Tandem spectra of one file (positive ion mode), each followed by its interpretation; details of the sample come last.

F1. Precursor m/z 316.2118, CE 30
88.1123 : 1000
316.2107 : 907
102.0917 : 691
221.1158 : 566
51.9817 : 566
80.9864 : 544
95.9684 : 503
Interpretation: Tentative composition C16H30NO5+. Observed at 520 s.

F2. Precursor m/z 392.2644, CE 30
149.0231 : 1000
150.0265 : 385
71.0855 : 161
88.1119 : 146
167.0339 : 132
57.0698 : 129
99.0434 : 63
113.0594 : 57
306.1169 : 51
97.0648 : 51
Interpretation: Tentative composition C19H38NO7+. Another ion of the same compound would help confirm this. The spectrum may be mixed. Observed at 517 s.
Fragment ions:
  57.0698 C4H9+
  71.0855 C5H11+
  88.1119 C5H14N+
  97.0648 C6H9O+
  99.0434 C5H7O2+
  113.0594 C6H9O2+
  149.0231 C8H5O3+
  167.0339 C8H7O4+

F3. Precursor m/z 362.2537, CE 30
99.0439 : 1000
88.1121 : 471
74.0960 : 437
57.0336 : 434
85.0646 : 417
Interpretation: Tentative composition C18H36NO6+. The spectrum may be mixed. Observed at 521 s.
Fragment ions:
  57.0336 C3H5O+
  74.0960 C4H12N+
  85.0646 C5H9O+
  88.1121 C5H14N+
  99.0439 C5H7O2+

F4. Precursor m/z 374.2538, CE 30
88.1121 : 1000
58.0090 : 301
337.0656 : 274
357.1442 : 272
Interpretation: Tentative composition C19H36NO6+. This scan alone may not settle the call. The spectrum may be mixed. Observed at 517 s.
Fragment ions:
  88.1121 C5H14N+

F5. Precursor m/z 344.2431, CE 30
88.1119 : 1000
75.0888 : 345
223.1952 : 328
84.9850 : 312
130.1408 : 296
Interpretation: Tentative composition C18H34NO5+. The spectrum may be mixed. Observed at 519 s.

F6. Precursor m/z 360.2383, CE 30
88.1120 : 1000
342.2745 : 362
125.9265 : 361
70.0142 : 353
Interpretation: Tentative composition C18H34NO6+. This scan alone may not settle the call. Much of the strong signal is not assigned to this ion. The spectrum may be mixed. Observed at 517 s.

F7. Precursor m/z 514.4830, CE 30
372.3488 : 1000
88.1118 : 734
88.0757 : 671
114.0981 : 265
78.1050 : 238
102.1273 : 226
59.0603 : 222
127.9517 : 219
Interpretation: Tentative composition C31H64NO4+. This scan alone may not settle the call. The spectrum may be mixed. Observed at 519 s.

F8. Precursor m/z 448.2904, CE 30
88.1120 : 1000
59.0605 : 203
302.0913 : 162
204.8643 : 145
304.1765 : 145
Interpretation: Fragments with one fitting formula: 88.1120 C5H14N+, 59.0605 C2H7N2+. Observed at 520 s.

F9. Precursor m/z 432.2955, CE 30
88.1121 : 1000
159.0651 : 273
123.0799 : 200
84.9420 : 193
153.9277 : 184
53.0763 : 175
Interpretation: Tentative composition C22H42NO7+. This scan alone may not settle the call. The spectrum may be mixed. Observed at 520 s.
Fragment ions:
  88.1121 C5H14N+
  123.0799 C8H11O+
  159.0651 C7H11O4+

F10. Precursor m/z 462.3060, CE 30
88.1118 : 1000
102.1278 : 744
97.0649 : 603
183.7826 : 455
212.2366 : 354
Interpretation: Likely siloxane background ion. This scan alone may not settle the call. The spectrum may be mixed. Observed at 520 s.

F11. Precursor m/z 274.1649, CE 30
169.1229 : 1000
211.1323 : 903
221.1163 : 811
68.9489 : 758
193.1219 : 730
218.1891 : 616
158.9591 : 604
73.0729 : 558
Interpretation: Composition C13H24NO5+; not identified further. This scan alone may not settle the call. Observed at 520 s.
Fragment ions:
  169.1229 C10H17O2+
  193.1219 C12H17O2+
  211.1323 C12H19O3+
  221.1163 C13H17O3+

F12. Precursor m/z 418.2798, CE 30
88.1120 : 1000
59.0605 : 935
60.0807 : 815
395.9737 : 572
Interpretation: Tentative composition C21H40NO7+. This scan alone may not settle the call. The spectrum may be mixed. Observed at 520 s.
Fragment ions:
  60.0807 C3H10N+
  88.1120 C5H14N+

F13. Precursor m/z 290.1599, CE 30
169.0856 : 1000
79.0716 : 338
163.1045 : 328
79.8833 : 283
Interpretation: Ion C13H24NO6+, likely [M+NH4]+ of C13H20O6; structure open. This scan alone may not settle the call. The spectrum may be mixed. Observed at 517 s.
Fragment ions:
  169.0856 C9H13O3+

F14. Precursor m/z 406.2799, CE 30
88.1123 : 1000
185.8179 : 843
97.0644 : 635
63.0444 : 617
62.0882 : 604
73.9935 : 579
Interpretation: Tentative composition C20H40NO7+. Another ion of the same compound would help confirm this. The spectrum may be mixed. Observed at 520 s.
Fragment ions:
  63.0444 C2H7O2+
  88.1123 C5H14N+
  97.0644 C6H9O+

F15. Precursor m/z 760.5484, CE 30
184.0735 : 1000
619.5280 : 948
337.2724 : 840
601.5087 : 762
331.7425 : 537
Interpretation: Tentative composition C41H79NO9P+. Likely class: Glycerophospholipids. Observed at 521 s.
Fragment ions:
  184.0735 C5H15NO4P+
  337.2724 C21H37O3+
  619.5280 C39H71O5+

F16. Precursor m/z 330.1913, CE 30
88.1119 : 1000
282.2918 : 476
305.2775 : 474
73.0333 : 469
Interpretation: Tentative composition C16H28NO6+. This scan alone may not settle the call. Much of the strong signal is not assigned to this ion. The spectrum may be mixed. Observed at 521 s.

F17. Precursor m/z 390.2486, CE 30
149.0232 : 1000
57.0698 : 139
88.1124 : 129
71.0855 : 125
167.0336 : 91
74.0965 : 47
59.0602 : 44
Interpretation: Fragments with one fitting formula: 88.1124 C5H14N+, 71.0855 C5H11+, 57.0698 C4H9+. Observed at 520 s.

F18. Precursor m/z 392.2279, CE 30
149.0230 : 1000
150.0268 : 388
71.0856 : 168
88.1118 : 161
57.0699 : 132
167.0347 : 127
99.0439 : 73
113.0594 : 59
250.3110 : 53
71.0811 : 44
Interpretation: Tentative composition C18H34NO8+. Another ion of the same compound would help confirm this. The spectrum may be mixed. Observed at 520 s.
Fragment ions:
  57.0699 C4H9+
  71.0856 C5H11+
  88.1118 C5H14N+
  99.0439 C5H7O2+
  113.0594 C6H9O2+
  149.0230 C8H5O3+

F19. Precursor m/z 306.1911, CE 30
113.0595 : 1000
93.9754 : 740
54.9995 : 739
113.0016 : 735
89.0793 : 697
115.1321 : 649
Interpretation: Tentative composition C14H28NO6+. This scan alone may not settle the call. Much of the strong signal is not assigned to this ion. Observed at 519 s.

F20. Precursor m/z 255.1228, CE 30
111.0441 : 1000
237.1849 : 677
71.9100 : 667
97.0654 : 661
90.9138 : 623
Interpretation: Tentative composition C13H19O5+. Another ion of the same compound would help confirm this. Much of the strong signal is not assigned to this ion. The spectrum may be mixed. Observed at 518 s.

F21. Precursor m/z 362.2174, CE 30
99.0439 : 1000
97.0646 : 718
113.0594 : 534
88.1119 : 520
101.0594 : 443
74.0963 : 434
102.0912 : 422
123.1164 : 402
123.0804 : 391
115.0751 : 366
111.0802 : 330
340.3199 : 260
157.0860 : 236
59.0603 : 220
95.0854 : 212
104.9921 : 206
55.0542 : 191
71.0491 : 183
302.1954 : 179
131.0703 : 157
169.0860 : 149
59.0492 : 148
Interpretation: Tentative composition C17H32NO7+. Observed at 518 s.
Fragment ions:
  55.0542 C4H7+
  59.0492 C3H7O+
  71.0491 C4H7O+
  74.0963 C4H12N+
  88.1119 C5H14N+
  95.0854 C7H11+
  97.0646 C6H9O+
  99.0439 C5H7O2+
  101.0594 C5H9O2+
  102.0912 C5H12NO+
  111.0802 C7H11O+
  113.0594 C6H9O2+
  115.0751 C6H11O2+
  123.0804 C8H11O+
  123.1164 C9H15+
  131.0703 C6H11O3+
  157.0860 C8H13O3+
  169.0860 C9H13O3+
  302.1954 C15H28NO5+
Structure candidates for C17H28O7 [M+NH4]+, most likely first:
  Monic acid A, CC(=CC(=O)O)CC1OCC(CC2OC2C(C)C(C)O)C(O)C1O (0.18)
  CC(=CC(=O)O)C(O)C1OCC(CC=CC(C)C(C)O)C(O)C1O (0.05)
  none of these (0.77)

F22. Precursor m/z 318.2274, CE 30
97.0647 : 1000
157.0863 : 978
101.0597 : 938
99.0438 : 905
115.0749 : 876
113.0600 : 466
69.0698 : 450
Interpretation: Tentative composition C16H32NO5+. The spectrum may be mixed. Observed at 520 s.
Fragment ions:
  69.0698 C5H9+
  97.0647 C6H9O+
  99.0438 C5H7O2+
  101.0597 C5H9O2+
  113.0600 C6H9O2+
  115.0749 C6H11O2+
  157.0863 C8H13O3+

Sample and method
Sample origin: Caenorhabditis elegans
Mass spectrometer: Thermo Orbitrap ID-X Tribrid
Run details: medium: NGM plates with OP50, 51 mM NaCl; time: day 1 adult; genotype: osm-8(dr170) mutant; material: whole worms (day 1 adults); method: positive mode lipidomics, C18; chromatography: Reversed phase; Thermo Accucore Vanquish C18+ UHPLC (100 x 2.1mm, 1.5um)
Dataset: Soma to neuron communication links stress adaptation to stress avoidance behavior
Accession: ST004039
